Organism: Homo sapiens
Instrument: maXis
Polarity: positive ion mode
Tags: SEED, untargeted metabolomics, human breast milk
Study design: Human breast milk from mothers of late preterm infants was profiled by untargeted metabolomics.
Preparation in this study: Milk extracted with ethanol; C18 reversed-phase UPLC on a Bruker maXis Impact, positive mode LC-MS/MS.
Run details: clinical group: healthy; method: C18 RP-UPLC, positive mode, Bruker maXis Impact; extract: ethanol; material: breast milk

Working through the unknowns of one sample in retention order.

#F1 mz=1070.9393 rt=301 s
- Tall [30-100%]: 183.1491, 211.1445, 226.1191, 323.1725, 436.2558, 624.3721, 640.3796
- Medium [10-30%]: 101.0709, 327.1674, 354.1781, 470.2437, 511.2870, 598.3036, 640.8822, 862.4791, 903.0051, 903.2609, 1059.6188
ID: Small ions: 101.0709 C4H9N2O+. No formula scored well. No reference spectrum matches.

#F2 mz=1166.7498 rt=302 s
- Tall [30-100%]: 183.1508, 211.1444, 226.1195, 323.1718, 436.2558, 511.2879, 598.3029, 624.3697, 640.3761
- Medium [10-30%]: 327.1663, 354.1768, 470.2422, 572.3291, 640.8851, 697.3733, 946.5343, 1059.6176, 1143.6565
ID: No formula scored well. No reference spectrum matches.

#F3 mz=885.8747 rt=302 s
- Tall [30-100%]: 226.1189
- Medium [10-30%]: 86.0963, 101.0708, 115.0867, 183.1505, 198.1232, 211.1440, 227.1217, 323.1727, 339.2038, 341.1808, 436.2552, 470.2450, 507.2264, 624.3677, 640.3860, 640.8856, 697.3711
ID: Small ions: 115.0867 C5H11N2O+, 101.0708 C4H9N2O+, 86.0963 C5H12N+. No formula scored well. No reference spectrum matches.

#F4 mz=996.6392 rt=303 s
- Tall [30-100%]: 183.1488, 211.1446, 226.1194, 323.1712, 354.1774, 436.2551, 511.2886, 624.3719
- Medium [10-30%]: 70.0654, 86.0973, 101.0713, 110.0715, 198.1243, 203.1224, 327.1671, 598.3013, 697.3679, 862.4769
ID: Small ions: 110.0715 C5H8N3+, 101.0713 C4H9N2O+, 70.0654 C4H8N+. No formula scored well. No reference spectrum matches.

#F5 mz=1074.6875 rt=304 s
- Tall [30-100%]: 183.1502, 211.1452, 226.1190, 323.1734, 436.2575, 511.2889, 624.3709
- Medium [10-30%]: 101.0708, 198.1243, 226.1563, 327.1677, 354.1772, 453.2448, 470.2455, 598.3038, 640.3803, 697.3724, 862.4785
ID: Small ions: 101.0708 C4H9N2O+. No formula scored well. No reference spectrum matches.

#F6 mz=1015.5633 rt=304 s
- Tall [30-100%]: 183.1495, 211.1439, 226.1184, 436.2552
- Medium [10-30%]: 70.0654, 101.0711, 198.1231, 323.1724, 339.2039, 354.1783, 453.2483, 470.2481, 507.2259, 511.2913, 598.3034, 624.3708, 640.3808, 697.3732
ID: Small ions: 101.0711 C4H9N2O+, 70.0654 C4H8N+. No formula scored well. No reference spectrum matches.

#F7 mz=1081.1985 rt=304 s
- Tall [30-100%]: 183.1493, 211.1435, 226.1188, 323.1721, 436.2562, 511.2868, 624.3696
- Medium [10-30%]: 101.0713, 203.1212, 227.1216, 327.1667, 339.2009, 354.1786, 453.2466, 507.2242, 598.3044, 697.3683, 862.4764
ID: Small ions: 101.0713 C4H9N2O+. No formula scored well. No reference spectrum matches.

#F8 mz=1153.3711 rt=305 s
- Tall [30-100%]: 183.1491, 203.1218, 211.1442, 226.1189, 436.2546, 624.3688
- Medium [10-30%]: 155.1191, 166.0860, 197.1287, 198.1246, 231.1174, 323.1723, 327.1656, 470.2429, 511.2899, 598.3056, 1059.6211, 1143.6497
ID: No formula scored well. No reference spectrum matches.
